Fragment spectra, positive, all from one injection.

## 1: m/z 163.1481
163.1491 100 C12H19+ (precursor)
107.0853 49 C8H11+ (loss of C4H8)
81.0702 29 C6H9+ (loss of C6H10)
161.0316 11
79.0545 10 C6H7+ (loss of C6H12)
121.1001 8
139.9798 7
94.0157 7
135.1154 6
106.0718 6
123.0768 6
144.9605 5
127.0527 4
80.0550 4
91.0548 2 C7H7+ (loss of C5H12)
-> The ion is C12H19+. A better scan would help confirm this. Retention 441 s.

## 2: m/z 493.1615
265.0854 100 C17H13O3+
267.0985 24 C15H16NaO3+
266.0883 22
386.1057 22
251.0691 20
252.0685 13
263.1994 13
267.0569 8
380.1165 7
244.9876 6
222.8652 6
290.0742 6
406.9641 6
248.0363 5
213.0456 5
249.1844 5
223.8777 4
298.9666 4
-> Ion C29H26NaO6+, likely [M+Na]+ of C29H26O6; structure open. A better scan would help confirm this. Retention 441 s.

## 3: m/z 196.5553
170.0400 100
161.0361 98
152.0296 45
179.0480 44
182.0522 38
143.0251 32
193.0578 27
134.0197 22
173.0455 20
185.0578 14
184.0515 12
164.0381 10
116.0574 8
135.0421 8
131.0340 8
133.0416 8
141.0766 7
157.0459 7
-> Not annotated. Retention 443 s.

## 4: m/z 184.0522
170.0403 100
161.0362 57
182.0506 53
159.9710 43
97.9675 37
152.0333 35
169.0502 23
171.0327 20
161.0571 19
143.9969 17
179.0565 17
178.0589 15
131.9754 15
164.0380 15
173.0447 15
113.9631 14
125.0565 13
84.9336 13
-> Unassigned. Retention 444 s.

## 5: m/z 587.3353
345.2387 100 C20H34NaO3+
243.1741 63 C17H23O+
349.1402 51 C20H22NaO4+
265.0811 44
328.1611 39
81.0307 38 C3H6NaO+
327.1555 29 C18H24NaO4+
371.0984 25
111.0414 19 C4H8NaO2+
109.1042 18
370.0553 15
265.7166 14
266.1034 13
134.0419 13
259.0914 13
257.0662 13
264.9331 12
372.1233 12
-> Ion C35H48NaO6+, likely [M+Na]+ of C35H48O6; structure open. A better scan would help confirm this. Retention 444 s.

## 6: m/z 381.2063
313.1419 100 C19H21O4+ (loss of C5H8)
371.1033 30
257.0792 26
381.2038 21 C24H29O4+ (precursor)
314.1453 17
271.0983 14
229.0821 11
202.0583 8
187.0353 7
266.0720 7
201.0561 7
195.9451 6
277.0245 6
361.0626 6
216.0377 6
211.0715 6
215.0321 5
251.0605 5
-> Best ion formula, uncertain: C24H29O4+. Retention 445 s.

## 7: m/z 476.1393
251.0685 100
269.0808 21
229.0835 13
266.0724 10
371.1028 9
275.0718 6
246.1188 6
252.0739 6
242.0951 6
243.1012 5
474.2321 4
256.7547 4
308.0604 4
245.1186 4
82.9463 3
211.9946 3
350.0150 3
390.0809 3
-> Unknown. Retention 446 s.

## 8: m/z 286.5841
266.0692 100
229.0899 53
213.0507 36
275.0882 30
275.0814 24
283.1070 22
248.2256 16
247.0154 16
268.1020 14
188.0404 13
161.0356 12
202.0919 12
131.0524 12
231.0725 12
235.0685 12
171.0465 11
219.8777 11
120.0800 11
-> No annotation. Retention 446 s.

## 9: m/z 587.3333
345.2394 100 C20H34NaO3+
349.1412 34 C20H22NaO4+
265.0858 27 C17H13O3+
327.1580 25
275.0767 20
243.1738 18 C17H23O+
346.2465 16
361.2323 15
350.1470 10
380.1053 10
135.1180 9
183.0979 9
163.1424 9
285.0446 9
229.0847 9 C14H13O3+
362.1040 8
180.1172 8
358.0648 7
-> Ion C35H48NaO6+, likely [M+Na]+ of C35H48O6; structure open. A better scan would help confirm this. Retention 446 s.

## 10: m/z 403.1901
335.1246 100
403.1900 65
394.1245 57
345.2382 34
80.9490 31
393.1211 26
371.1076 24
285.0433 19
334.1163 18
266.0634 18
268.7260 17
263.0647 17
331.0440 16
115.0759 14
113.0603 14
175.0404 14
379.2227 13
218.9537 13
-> Low-mass fragments fit 115.0759 C6H11O2+, 113.0603 C6H9O2+. Retention 447 s.

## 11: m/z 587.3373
345.2405 100
243.1733 79 C17H23O+
349.1454 46
125.0585 42
81.0334 38 C5H5O+
361.2337 34 C20H34NaO4+
265.0850 33 C17H13O3+
327.1617 27
303.0628 19 C17H12NaO4+
259.0961 16 C15H15O4+
380.1079 14
323.0222 13
203.1801 13 C15H23+
229.0867 13 C14H13O3+
346.2499 13 C22H34O3+•
204.1888 12
221.0367 12
330.8372 12
-> Best ion formula, uncertain: C35H48NaO6+. A better scan would help confirm this. Retention 448 s.

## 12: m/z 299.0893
175.0390 100 C10H7O3+
231.1037 34
232.1086 21 C14H16O3+•
213.0542 17 C13H9O3+ (loss of C2H7NaO2)
187.0414 16
243.1770 13
289.0801 12
143.0852 12 C11H11+
156.1755 11
243.0997 11 C13H16NaO3+ (loss of C2O2)
183.0770 10 C11H12NaO+
282.2719 10
283.0940 10
297.0444 10
246.9975 10
254.0381 10
284.0777 10
115.0869 9
-> Best ion formula, uncertain: C15H16NaO5+. Retention 449 s.

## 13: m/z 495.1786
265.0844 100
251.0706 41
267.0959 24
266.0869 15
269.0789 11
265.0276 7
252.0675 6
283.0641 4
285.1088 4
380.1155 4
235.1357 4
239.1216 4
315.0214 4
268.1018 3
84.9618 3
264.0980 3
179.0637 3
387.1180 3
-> Candidate ion formulas, none certain: C23H31N2O8S+ (94% of fragment height). Retention 450 s.

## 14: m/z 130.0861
130.0861 100 C6H12NO2+ (precursor)
84.0813 13 C5H10N+ (loss of CH2O2)
114.0120 6
-> Ion C6H12NO2+, likely [M+H]+ of C6H11NO2; structure open. A better scan would help confirm this. Retention 451 s.

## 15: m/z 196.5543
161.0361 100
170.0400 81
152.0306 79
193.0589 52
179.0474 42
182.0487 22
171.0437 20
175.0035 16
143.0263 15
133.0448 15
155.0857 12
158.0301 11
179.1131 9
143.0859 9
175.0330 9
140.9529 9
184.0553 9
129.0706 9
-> No confident match or formula. Retention 453 s.

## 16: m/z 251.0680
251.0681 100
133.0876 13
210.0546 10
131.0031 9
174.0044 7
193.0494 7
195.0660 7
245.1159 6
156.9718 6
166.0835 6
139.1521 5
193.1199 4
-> Best ion formula, uncertain: C9H16O6P+. May be an in-source fragment. Retention 455 s.

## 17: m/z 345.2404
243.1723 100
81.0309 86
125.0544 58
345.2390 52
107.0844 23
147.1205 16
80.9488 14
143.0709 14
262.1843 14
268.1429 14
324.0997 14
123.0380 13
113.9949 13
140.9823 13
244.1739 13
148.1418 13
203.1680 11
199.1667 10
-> Best ion formula, uncertain: C20H34NaO3+. Retention 459 s.

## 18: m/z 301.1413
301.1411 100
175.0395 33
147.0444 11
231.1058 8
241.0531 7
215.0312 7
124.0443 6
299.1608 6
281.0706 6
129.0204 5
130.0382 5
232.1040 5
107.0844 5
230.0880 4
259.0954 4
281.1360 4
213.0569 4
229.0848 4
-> Best ion formula, uncertain: C16H22NaO4+. Retention 459 s.

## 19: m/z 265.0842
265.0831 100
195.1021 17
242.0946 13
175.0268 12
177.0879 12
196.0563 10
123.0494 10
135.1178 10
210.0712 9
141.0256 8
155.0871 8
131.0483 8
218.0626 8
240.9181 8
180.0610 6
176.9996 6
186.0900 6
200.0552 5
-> The ion is C15H14NaO3+. Another ion of the same compound would help confirm this. Retention 459 s.

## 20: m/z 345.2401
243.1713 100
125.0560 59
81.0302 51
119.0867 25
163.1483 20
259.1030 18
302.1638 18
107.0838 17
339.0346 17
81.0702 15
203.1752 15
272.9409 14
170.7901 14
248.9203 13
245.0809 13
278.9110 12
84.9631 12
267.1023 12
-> Best ion formula, uncertain: C20H34NaO3+. Retention 461 s.

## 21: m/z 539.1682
281.0792 100
299.0876 25 C15H16NaO5+
282.0814 13
283.2291 6
283.0862 5
331.0485 3
311.0945 3
300.0942 3
537.2607 3
349.0560 3
267.0327 3
309.2672 2
296.2411 2
95.0876 2
280.1195 2
332.1254 2
305.2019 2
-> The ion is C30H28NaO8+. A better scan would help confirm this. Retention 462 s.

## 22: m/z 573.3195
349.1396 100 C20H22NaO4+
345.2404 97
243.1742 33 C17H23O+
183.1038 18
251.0675 17 C14H12NaO3+
125.0548 14
81.0310 13 C3H6NaO+
350.1409 12
244.1799 11
229.0804 10
343.2268 9 C22H31O3+
346.2485 8
346.2238 8
259.0941 7 C13H16NaO4+
405.1255 7
571.2763 7
346.1855 7
157.0164 6
-> Best ion formula, uncertain: C34H46NaO6+. Retention 462 s.

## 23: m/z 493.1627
265.0827 100 C15H14NaO3+
267.0969 32
251.0672 23 C14H12NaO3+
386.1097 21
269.0815 12 C16H13O4+
395.1193 11
371.1060 9
217.0513 7
258.1130 7
243.0984 6 C13H16NaO3+
211.0723 6 C12H12NaO2+
177.0121 6
370.1161 5
266.0855 5
272.0691 5
290.0775 5
281.0568 5 C18H10NaO2+
257.0676 5
-> Ion C29H26NaO6+, likely [M+Na]+ of C29H26O6; structure open. A better scan would help confirm this. Retention 462 s.

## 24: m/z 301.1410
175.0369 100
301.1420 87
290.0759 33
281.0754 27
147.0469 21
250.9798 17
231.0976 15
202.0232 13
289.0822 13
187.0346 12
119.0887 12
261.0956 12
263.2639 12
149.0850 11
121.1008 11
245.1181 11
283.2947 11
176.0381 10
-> Best ion formula, uncertain: C16H22NaO4+. Retention 463 s.

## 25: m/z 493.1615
265.0852 100 C17H13O3+
266.0868 41
267.0998 28 C15H16NaO3+
251.0709 28 C16H11O3+
386.1149 19 C24H18O5+•
285.1170 13
269.0821 11 C16H13O4+
265.0480 10
243.9891 10
377.1143 9 C24H18NaO3+
290.0801 8
168.1016 7
395.1142 7
370.1124 7
371.1051 6
231.0576 6
218.1259 6
281.0996 6
-> Ion C29H26NaO6+, likely [M+Na]+ of C29H26O6; structure open. A better scan would help confirm this. Retention 463 s.

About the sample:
MS platform: maXis 4G
Study design: Leaf tissue of sweet orange trees from orchards was profiled by untargeted metabolomics. Trees include huanglongbing (greening) affected trees and survivor trees with modest decline.
Run details: run type: blank; method: maXis 4G LC-MS
Title: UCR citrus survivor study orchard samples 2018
Keywords: citrus, greening, HLB, leaf, orchard, florida
